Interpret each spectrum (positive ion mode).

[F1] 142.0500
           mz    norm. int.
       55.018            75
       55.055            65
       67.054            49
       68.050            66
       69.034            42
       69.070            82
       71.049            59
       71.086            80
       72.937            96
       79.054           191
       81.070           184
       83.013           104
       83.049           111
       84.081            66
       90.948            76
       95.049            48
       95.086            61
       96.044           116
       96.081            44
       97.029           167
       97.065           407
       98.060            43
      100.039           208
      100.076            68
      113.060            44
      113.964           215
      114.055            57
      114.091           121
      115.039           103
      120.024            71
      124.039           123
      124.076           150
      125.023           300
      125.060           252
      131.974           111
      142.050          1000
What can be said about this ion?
Composition C6H8NO3+; not identified further. A better scan would help confirm this. RT 0.5 min.

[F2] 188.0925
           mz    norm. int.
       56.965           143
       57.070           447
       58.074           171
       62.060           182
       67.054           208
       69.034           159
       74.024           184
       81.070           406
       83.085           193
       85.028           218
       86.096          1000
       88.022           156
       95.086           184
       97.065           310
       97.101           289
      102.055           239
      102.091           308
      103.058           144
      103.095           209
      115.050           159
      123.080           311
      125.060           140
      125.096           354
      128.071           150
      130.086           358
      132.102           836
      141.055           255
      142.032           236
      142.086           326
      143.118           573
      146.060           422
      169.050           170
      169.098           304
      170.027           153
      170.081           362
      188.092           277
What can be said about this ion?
Ion C8H14NO4+, likely [M+H]+ of C8H13NO4; structure open. Estimated probability 0.83. RT 0.6 min.
Assigned peaks: 57.070 = C4H9+ | 62.060 = C2H8NO+ | 67.054 = C5H7+ | 69.034 = C4H5O+ | 74.024 = C2H4NO2+ | 81.070 = C6H9+ | 83.085 = C6H11+ | 85.028 = C4H5O2+ | 86.096 = C5H12N+ | 95.086 = C7H11+ | 97.065 = C6H9O+ | 97.101 = C7H13+ | 102.055 = C4H8NO2+ | 102.091 = C5H12NO+ | 125.060 = C7H9O2+ | 128.071 = C6H10NO2+ | 130.086 = C6H12NO2+ | 132.102 = C6H14NO2+ | 141.055 = C7H9O3+ | 142.086 = C7H12NO2+ | 170.081 = C8H12NO3+ | 188.092 = C8H14NO4+ (precursor)

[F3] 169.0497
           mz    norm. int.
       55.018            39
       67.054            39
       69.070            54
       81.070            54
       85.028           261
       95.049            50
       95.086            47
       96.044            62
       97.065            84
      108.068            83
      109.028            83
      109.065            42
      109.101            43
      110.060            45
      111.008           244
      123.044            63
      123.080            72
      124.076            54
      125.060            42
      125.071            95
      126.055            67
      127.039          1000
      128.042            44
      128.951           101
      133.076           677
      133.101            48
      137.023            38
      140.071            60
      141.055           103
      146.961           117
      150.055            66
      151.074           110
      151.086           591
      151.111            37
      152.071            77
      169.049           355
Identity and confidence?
Ion C8H9O4+, likely [M+H]+ of C8H8O4; structure open. Estimated probability 0.75. RT 0.6 min.
Assigned peaks: 69.070 = C5H9+ | 81.070 = C6H9+ | 85.028 = C4H5O2+ | 95.049 = C6H7O+ | 97.065 = C6H9O+ | 109.028 = C6H5O2+ | 111.008 = C5H3O3+ | 123.044 = C7H7O2+ | 125.060 = C7H9O2+ | 127.039 = C6H7O3+ | 141.055 = C7H9O3+ | 169.049 = C8H9O4+ (precursor)

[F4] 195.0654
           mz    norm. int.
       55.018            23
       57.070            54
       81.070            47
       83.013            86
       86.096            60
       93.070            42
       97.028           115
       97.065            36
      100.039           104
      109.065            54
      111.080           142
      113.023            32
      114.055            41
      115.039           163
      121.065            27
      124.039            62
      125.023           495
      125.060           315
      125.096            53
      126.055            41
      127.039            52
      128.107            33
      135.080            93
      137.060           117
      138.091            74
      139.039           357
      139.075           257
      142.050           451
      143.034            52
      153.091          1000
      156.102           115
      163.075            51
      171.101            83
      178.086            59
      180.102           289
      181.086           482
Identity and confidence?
Ion C10H11O4+, likely [M+H]+ of C10H10O4; structure open. Some main peaks are unassigned, so the spectrum may be mixed. RT 0.6 min.

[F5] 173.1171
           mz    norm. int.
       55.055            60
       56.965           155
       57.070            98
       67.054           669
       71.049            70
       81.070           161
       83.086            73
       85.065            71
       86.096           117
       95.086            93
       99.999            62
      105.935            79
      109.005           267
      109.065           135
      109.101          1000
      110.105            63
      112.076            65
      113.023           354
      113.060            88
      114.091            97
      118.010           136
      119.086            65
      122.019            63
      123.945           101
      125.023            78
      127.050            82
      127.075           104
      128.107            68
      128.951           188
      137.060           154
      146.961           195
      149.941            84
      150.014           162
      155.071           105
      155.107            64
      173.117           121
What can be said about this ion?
Precursor loses C2H6O to 127.075, CH2O2 + H2O to 109.101. Low-mass fragments fit 155.107 C9H15O2+, 128.107 C7H14NO+, 127.075 C7H11O2+, 114.091 C6H12NO+, 113.060 C6H9O2+, 112.076 C6H10NO+, 109.101 C8H13+, 95.086 C7H11+, 85.065 C5H9O+, 83.086 C6H11+, 81.070 C6H9+, 71.049 C4H7O+, 67.054 C5H7+, 57.070 C4H9+, 55.055 C4H7+. RT 0.5 min.

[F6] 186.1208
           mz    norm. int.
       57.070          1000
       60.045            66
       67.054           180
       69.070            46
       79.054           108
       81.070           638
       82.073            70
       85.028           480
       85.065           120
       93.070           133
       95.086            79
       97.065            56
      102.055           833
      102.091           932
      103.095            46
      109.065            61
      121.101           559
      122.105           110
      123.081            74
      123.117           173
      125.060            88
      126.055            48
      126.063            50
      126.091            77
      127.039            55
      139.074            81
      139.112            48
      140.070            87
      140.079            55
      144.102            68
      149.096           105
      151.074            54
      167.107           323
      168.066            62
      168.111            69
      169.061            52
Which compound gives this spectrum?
Ion formula probably C10H17O3+. What was isolated is the M+1 isotope of that ion. Estimated probability 0.81. RT 0.5 min.

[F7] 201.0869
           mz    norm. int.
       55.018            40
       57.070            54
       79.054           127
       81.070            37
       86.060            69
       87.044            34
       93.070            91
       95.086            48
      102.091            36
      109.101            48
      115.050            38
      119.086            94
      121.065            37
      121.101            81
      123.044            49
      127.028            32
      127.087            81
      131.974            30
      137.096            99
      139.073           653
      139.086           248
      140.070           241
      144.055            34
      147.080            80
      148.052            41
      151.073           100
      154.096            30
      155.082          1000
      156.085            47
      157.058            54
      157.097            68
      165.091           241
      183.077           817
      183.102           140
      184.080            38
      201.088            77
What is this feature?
Ion C8H13N2O4+, likely [M+H]+ of C8H12N2O4; structure open. Estimated probability 0.76. RT 0.6 min.
Assigned peaks: 55.018 = C3H3O+ | 57.070 = C4H9+ | 79.054 = C6H7+ | 86.060 = C4H8NO+ | 93.070 = C7H9+ | 95.086 = C7H11+ | 123.044 = C7H7O2+ | 127.087 = C6H11N2O+ | 139.086 = C7H11N2O+ | 140.070 = C7H10NO2+ | 155.082 = C7H11N2O2+ | 157.097 = C7H13N2O2+ | 183.077 = C8H11N2O3+ | 201.088 = C8H13N2O4+ (precursor)

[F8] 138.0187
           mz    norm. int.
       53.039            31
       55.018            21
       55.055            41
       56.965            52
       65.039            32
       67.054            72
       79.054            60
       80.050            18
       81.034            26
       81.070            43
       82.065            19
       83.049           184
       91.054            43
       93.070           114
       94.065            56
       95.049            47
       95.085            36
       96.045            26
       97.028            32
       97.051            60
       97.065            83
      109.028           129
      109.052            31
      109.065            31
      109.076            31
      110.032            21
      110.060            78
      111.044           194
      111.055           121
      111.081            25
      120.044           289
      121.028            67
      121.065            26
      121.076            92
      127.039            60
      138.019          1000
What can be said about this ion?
Ion formula probably C6H4NO3+. May be an in-source fragment. RT 0.6 min.

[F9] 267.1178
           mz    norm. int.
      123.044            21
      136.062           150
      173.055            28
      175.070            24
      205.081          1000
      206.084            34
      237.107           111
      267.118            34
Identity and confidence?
Ion C8H16N6NaO3+, likely [M+Na]+ of C8H16N6O3; structure open. Estimated probability 0.79. RT 0.6 min.
Assigned peaks: 136.062 = C5H6N5+ | 205.081 = C6H10N6NaO+ | 237.107 = C7H14N6NaO2+ | 267.118 = C8H16N6NaO3+ (precursor)
Candidates for C8H16N6O3 [M+Na]+, with the chance of each: COCN(COC)c1nc(N)nc(NCO)n1: 0.47 | COCNc1nc(NCO)nc(NCOC)n1: 0.10 | COCNc1nc(N)nc(N(CO)COC)n1: 0.05 | none of these: 0.38

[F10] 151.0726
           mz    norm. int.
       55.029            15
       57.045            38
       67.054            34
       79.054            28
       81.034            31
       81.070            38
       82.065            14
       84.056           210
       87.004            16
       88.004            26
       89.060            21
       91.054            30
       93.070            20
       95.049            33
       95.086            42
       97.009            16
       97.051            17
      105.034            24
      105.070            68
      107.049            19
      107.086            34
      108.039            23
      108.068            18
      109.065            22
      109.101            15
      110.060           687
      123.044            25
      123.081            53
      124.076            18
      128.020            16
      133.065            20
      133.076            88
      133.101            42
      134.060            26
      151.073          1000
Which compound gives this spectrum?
Low-mass fragments fit 110.060 C6H8NO+, 95.086 C7H11+, 84.056 C3H6N3+, 81.070 C6H9+, 57.045 C2H5N2+. RT 0.6 min.

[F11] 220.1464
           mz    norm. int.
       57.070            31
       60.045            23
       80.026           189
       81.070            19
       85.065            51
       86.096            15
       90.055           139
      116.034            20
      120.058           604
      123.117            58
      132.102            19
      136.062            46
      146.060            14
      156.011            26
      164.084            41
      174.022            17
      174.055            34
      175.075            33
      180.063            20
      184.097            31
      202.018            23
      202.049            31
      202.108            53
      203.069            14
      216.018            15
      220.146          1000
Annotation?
Ion C11H23ClNO+, likely [M+H]+ of C11H22ClNO; structure open. Estimated probability 0.77. RT 0.6 min.
Assigned peaks: 57.070 = C4H9+ | 80.026 = C2H7ClN+ | 85.065 = C5H9O+ | 120.058 = C5H11ClN+ | 123.117 = C9H15+ | 164.084 = C7H15ClNO+ | 220.146 = C11H23ClNO+ (precursor)
Candidates for C11H22ClNO [M+H]+, with the chance of each: CC1(C)CC(O)CC(C)(C)N1CCCl (in silico): 0.18 | none of these: 0.82

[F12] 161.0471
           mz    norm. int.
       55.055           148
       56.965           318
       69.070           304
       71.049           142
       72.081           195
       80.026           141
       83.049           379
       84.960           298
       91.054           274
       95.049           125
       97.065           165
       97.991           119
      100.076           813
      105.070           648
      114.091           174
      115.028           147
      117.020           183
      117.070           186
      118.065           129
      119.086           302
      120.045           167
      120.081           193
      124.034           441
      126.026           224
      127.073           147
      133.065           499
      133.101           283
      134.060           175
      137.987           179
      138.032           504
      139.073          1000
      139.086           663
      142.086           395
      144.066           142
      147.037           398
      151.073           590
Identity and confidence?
Low-mass fragments fit 100.076 C5H10NO+, 97.065 C6H9O+, 95.049 C6H7O+, 91.054 C7H7+, 83.049 C5H7O+, 72.081 C4H10N+, 71.049 C4H7O+, 69.070 C5H9+, 55.055 C4H7+. Possible markers: 91.054 (benzyl or tropylium). RT 0.7 min.

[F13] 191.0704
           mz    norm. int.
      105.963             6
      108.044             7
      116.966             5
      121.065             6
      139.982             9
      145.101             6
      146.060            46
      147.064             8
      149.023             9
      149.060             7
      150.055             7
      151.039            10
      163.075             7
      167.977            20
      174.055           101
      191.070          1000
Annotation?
Ion formula probably C11H11O3+. May be an in-source fragment. RT 0.7 min.

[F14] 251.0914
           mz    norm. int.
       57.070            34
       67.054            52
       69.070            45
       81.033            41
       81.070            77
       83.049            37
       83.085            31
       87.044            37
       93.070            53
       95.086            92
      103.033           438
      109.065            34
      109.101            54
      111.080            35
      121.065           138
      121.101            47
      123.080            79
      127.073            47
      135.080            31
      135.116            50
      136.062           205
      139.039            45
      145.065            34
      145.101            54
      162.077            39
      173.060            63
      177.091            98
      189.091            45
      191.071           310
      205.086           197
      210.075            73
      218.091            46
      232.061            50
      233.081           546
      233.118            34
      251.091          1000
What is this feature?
Ion formula probably C13H15O5+. Estimated probability 0.62. RT 0.6 min.
Assigned peaks: 57.070 = C4H9+ | 67.054 = C5H7+ | 69.070 = C5H9+ | 81.033 = C5H5O+ | 81.070 = C6H9+ | 83.049 = C5H7O+ | 83.085 = C6H11+ | 87.044 = C4H7O2+ | 93.070 = C7H9+ | 95.086 = C7H11+ | 109.065 = C7H9O+ | 111.080 = C7H11O+ | 121.065 = C8H9O+ | 123.080 = C8H11O+ | 135.080 = C9H11O+ | 135.116 = C10H15+ | 139.039 = C7H7O3+ | 145.065 = C10H9O+ | 145.101 = C11H13+ | 173.060 = C11H9O2+ | 177.091 = C11H13O2+ | 189.091 = C12H13O2+ | 191.071 = C11H11O3+ | 205.086 = C12H13O3+ | 233.081 = C13H13O4+ | 251.091 = C13H15O5+ (precursor)
Candidates for C13H14O5 [M+H]+, with the chance of each: Citrinin, CC1=C2C(=COC(C)C2C)C(=O)C(C(=O)O)=C1O: 0.22 | CC1=C2C(=COC(C)C2C)C(=O)C(=C(O)O)C1=O: 0.04 | none of these: 0.74

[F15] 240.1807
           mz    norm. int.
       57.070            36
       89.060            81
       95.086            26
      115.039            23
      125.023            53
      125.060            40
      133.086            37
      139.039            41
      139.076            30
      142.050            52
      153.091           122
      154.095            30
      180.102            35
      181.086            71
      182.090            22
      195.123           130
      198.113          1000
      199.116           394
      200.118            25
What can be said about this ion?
Ion formula probably C10H26NO5+. A better scan would help confirm this. Some main peaks are unassigned, so the spectrum may be mixed. RT 0.5 min.

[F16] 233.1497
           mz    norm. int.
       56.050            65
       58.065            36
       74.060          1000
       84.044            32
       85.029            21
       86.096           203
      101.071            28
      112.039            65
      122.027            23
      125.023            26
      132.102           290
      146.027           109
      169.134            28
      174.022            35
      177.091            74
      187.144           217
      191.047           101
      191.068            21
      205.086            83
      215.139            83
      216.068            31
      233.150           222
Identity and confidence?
Ion C10H21N2O4+, likely [M+H]+ of C10H20N2O4; structure open. Estimated probability 0.96. RT 0.6 min.
Assigned peaks: 56.050 = C3H6N+ | 74.060 = C3H8NO+ | 86.096 = C5H12N+ | 112.039 = C5H6NO2+ | 132.102 = C6H14NO2+ | 187.144 = C9H19N2O2+ | 215.139 = C10H19N2O3+ | 233.150 = C10H21N2O4+ (precursor)
Candidates for C10H20N2O4 [M+H]+, with the chance of each: Threonylleucine, CC(C)CC(NC(=O)C(N)C(C)O)C(=O)O: 0.30 | Thr-Ile, CCC(C)C(NC(=O)C(N)C(C)O)C(=O)O: 0.10 | none of these: 0.60

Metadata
Sample origin: Alternaria
Instrument: Q Exactive
Preparation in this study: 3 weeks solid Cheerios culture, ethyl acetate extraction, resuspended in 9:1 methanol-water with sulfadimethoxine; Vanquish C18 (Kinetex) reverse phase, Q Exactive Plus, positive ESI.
Time: 3 weeks
Method: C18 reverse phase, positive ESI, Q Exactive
Extract: ethyl acetate
Material: fungal culture extract
Project: Chemical and Genetic Fungal Diversity
